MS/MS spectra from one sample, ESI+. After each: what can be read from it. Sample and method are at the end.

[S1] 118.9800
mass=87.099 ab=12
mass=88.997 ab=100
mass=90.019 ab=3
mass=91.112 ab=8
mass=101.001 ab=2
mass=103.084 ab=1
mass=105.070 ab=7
Reads as inorganic or metal-containing ion. This scan alone may not settle the call. Retention time: 828 s.

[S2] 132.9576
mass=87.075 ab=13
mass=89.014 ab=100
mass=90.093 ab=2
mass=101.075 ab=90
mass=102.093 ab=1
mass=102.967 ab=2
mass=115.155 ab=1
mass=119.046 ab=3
Reads as inorganic or metal-containing ion. This scan alone may not settle the call. Retention time: 828 s.

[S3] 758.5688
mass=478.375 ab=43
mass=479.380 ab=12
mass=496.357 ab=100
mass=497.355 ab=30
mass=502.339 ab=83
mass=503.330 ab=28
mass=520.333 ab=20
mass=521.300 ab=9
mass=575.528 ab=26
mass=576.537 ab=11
Best ion formula, uncertain: C42H81NO8P+. This scan alone may not settle the call. Retention time: 828 s.

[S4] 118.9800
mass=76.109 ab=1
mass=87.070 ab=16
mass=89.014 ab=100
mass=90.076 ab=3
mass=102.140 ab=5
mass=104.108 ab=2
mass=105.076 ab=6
Reads as inorganic or metal-containing ion. This scan alone may not settle the call. Retention time: 829 s.

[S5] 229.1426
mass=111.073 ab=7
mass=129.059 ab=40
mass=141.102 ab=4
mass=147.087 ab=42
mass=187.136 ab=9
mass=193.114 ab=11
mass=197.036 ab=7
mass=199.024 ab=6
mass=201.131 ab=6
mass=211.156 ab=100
Best ion formula, uncertain: C12H21O4+. This scan alone may not settle the call. Much of the strong signal is not assigned to this ion. Retention time: 829 s.

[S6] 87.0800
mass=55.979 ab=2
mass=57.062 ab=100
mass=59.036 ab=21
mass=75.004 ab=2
Best ion formula, uncertain: C5H11O+. This scan alone may not settle the call. Much of the strong signal is not assigned to this ion. Retention time: 829 s.

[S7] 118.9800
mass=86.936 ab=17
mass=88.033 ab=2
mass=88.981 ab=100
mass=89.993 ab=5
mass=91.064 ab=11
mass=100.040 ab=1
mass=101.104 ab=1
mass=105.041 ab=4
Reads as inorganic or metal-containing ion. This scan alone may not settle the call. Retention time: 830 s.

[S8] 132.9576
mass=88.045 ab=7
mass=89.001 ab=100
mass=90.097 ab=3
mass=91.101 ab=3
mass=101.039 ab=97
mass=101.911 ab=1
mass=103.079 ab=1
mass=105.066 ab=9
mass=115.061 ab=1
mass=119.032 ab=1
Reads as inorganic or metal-containing ion. This scan alone may not settle the call. Retention time: 830 s.

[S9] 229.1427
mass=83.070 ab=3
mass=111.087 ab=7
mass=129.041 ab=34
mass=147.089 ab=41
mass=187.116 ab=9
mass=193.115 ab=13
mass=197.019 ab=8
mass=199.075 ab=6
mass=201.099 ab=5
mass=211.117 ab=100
Best ion formula, uncertain: C12H21O4+. This scan alone may not settle the call. Much of the strong signal is not assigned to this ion. Retention time: 830 s.

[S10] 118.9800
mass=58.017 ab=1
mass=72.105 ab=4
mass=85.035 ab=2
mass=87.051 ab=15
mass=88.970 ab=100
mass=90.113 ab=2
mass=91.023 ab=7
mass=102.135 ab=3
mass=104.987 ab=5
Reads as inorganic or metal-containing ion. This scan alone may not settle the call. Retention time: 831 s.

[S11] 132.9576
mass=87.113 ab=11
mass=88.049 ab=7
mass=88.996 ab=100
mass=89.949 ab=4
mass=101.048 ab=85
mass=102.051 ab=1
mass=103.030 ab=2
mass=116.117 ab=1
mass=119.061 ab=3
Reads as inorganic or metal-containing ion. This scan alone may not settle the call. Retention time: 831 s.

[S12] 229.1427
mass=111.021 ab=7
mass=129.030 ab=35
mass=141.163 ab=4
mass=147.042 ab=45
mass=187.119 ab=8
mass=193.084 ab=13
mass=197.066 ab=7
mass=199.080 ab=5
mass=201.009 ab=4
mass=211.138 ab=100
Best ion formula, uncertain: C12H21O4+. This scan alone may not settle the call. Much of the strong signal is not assigned to this ion. Retention time: 831 s.

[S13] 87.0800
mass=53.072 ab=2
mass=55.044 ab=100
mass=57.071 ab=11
The ion is C5H11O+. This scan alone may not settle the call. Much of the strong signal is not assigned to this ion. Retention time: 831 s.

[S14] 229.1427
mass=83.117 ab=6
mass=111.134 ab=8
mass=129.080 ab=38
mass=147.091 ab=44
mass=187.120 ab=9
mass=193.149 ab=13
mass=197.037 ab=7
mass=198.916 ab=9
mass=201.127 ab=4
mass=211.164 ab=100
Best ion formula, uncertain: C12H21O4+. This scan alone may not settle the call. Much of the strong signal is not assigned to this ion. Retention time: 832 s.

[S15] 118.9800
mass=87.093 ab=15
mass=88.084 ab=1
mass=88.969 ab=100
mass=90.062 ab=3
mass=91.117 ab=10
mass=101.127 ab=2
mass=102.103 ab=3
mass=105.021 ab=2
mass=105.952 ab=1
Reads as inorganic or metal-containing ion. This scan alone may not settle the call. Retention time: 833 s.

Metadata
MS platform: LTQ Orbitrap Velos (Thermo Scientific)
Preparation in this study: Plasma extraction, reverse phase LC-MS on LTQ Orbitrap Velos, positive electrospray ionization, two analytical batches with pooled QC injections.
This injection: run type: pooled QC
Title: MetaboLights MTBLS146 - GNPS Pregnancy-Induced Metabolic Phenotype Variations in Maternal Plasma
Keywords: Homo sapiens
Accession: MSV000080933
